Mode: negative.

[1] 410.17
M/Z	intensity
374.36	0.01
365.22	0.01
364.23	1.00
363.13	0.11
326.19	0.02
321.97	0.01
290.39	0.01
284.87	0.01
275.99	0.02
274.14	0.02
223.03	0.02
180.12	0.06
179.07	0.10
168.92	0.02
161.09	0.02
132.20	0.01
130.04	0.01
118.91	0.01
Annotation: Best ion formula, uncertain: C17H29O11-. What was isolated is the M+1 isotope of that ion. Observed at 24.5 min. Energy setting: 35.

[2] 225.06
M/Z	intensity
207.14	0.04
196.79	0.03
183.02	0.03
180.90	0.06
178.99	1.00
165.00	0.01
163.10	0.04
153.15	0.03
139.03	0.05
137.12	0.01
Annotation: The ion is C7H13O8-. This scan alone may not settle the call. Observed at 24.5 min. Energy setting: 35.

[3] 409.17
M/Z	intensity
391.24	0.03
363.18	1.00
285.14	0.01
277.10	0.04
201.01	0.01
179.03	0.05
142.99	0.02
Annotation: Best ion formula, uncertain: C17H29O11-. This scan alone may not settle the call. Observed at 24.6 min. Energy setting: 35.

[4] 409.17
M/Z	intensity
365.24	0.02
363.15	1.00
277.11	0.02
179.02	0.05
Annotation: Best ion formula, uncertain: C17H29O11-. This scan alone may not settle the call. Observed at 24.6 min. Energy setting: 35.

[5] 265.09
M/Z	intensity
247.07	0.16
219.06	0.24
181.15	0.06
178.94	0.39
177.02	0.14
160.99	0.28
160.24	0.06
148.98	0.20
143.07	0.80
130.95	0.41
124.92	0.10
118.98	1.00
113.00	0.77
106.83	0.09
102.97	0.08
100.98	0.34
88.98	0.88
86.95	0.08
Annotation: Best ion formula, uncertain: C10H17O8-. This scan alone may not settle the call. Observed at 24.6 min. Energy setting: 35.

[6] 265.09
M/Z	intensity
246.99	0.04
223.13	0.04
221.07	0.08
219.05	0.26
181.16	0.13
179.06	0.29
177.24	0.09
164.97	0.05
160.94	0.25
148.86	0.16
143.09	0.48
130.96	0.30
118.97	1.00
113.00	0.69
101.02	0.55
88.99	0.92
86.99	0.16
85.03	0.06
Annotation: Best ion formula, uncertain: C10H17O8-. This scan alone may not settle the call. Observed at 24.7 min. Energy setting: 35.

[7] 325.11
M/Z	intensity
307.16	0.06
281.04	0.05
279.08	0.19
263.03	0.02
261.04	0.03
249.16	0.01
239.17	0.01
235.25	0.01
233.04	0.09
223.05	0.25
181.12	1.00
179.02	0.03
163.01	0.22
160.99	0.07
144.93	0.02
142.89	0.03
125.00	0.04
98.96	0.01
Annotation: Best ion formula, uncertain: C12H21O10-. This scan alone may not settle the call. Observed at 24.7 min. Energy setting: 35.

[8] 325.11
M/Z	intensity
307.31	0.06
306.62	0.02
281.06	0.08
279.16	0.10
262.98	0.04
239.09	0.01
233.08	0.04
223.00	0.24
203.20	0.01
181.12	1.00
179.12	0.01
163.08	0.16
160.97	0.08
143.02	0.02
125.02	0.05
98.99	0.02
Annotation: Best ion formula, uncertain: C12H21O10-. This scan alone may not settle the call. Observed at 24.7 min. Energy setting: 35.

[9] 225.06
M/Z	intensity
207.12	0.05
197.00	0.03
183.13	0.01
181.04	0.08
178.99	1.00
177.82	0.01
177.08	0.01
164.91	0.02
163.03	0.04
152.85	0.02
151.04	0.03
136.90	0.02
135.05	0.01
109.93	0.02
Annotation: Best ion formula, uncertain: C7H13O8-. This scan alone may not settle the call. Observed at 25.0 min. Energy setting: 35.

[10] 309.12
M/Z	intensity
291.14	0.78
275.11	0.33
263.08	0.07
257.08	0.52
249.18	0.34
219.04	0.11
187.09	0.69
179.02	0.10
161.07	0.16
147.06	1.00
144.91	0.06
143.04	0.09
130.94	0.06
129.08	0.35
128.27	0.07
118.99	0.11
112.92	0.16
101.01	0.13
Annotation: Best ion formula, uncertain: C12H21O9-. The call may need more than this one scan. Observed at 25.0 min. Energy setting: 35.

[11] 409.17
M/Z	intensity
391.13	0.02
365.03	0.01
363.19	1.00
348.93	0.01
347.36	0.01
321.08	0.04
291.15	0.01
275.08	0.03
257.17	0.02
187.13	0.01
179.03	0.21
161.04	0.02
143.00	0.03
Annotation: The ion is C17H29O11-. This scan alone may not settle the call. Observed at 25.1 min. Energy setting: 35.

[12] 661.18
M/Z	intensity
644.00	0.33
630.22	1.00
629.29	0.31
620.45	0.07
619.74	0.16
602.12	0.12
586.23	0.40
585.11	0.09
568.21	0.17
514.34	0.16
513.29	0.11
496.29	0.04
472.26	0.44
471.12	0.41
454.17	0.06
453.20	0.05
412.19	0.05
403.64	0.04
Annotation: Best ion formula, uncertain: C22H36F3O19-. Another ion of the same compound would help confirm this. Observed at 25.1 min. Energy setting: 35.

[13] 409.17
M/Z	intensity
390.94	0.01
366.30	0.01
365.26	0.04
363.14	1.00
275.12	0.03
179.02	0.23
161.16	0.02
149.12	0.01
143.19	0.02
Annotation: The ion is C17H29O11-. This scan alone may not settle the call. Observed at 25.1 min. Energy setting: 35.

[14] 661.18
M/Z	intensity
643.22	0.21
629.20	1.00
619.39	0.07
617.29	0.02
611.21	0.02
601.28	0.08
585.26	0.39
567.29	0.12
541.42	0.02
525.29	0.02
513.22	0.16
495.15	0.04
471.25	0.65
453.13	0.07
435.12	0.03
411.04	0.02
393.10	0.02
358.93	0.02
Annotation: Best ion formula, uncertain: C22H36F3O19-. Another ion of the same compound would help confirm this. Observed at 25.3 min. Energy setting: 35.

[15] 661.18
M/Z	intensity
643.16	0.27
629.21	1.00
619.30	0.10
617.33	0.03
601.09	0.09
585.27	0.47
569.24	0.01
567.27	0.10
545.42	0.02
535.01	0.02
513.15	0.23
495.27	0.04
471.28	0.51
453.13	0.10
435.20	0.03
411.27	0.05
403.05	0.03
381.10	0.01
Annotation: Best ion formula, uncertain: C22H36F3O19-. Another ion of the same compound would help confirm this. Observed at 25.4 min. Energy setting: 35.

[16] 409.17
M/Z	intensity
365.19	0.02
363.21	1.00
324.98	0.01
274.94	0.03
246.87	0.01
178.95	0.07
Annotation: The ion is C17H29O11-. This scan alone may not settle the call. Observed at 25.5 min. Energy setting: 35.

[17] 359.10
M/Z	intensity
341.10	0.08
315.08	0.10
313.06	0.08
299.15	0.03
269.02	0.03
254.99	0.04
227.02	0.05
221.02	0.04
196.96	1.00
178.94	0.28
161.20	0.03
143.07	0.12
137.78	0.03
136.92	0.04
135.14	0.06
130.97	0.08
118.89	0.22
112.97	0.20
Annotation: Best ion formula, uncertain: C15H19O10-. The call may need more than this one scan. Observed at 25.5 min. Energy setting: 35.

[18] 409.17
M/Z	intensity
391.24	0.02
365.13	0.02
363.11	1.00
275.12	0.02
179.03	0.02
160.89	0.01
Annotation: Best ion formula, uncertain: C17H29O11-. This scan alone may not settle the call. Observed at 25.6 min. Energy setting: 35.

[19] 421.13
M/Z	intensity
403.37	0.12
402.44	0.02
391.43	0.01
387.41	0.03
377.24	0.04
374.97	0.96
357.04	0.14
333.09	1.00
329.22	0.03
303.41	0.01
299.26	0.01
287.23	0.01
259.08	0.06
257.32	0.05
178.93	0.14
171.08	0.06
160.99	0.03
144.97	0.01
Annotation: Best ion formula, uncertain: C17H25O12-. This scan alone may not settle the call. Observed at 25.7 min. Energy setting: 35.

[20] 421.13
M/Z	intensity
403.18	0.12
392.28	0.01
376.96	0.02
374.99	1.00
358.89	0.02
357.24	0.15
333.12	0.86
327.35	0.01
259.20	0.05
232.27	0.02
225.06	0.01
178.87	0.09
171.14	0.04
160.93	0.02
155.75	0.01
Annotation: Best ion formula, uncertain: C17H25O12-. This scan alone may not settle the call. Observed at 25.7 min. Energy setting: 35.

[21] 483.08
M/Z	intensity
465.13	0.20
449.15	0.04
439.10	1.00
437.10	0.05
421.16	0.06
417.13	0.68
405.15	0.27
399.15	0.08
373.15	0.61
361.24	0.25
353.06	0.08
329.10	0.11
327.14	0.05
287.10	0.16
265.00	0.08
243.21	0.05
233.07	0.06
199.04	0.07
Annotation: Best ion formula, uncertain: C20H19O14-. The call may need more than this one scan. Observed at 25.7 min. Energy setting: 35.

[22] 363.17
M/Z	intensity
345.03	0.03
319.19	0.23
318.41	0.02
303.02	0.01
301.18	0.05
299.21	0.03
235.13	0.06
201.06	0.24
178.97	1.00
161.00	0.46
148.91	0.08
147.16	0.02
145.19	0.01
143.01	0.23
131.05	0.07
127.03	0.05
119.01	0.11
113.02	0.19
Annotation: Best ion formula, uncertain: C16H27O9-. Another ion of the same compound would help confirm this. Observed at 25.7 min. Energy setting: 35.

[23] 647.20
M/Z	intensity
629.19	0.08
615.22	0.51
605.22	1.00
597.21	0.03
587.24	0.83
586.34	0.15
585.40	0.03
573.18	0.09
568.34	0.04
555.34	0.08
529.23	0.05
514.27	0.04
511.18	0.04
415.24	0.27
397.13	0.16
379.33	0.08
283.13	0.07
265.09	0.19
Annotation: Best ion formula, uncertain: C24H39O20-. This scan alone may not settle the call. Observed at 25.8 min. Energy setting: 35.

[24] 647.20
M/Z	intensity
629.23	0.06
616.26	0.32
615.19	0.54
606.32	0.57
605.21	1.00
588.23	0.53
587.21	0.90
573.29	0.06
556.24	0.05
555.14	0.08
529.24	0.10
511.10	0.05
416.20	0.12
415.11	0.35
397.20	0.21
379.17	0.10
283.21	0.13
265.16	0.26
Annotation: Best ion formula, uncertain: C24H39O20-. This scan alone may not settle the call. Observed at 25.8 min. Energy setting: 35.

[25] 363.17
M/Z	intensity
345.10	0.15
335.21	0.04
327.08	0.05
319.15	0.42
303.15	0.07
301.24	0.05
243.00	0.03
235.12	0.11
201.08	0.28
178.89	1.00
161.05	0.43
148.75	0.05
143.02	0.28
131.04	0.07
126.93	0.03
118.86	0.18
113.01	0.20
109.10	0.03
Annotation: Best ion formula, uncertain: C16H27O9-. Another ion of the same compound would help confirm this. Observed at 25.8 min. Energy setting: 35.

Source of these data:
Listed for the study as a whole: Petroselinum crispum, blank sample
Mass spectrometer: LTQ-FT (Thermo Fisher Scientific)
Run details: organism: Petroselinum crispum; treatment: greenhouse grown, 15N labeled; tissue: shoot; cultivar: Paramount
Title: LC-MS analysis of parsley
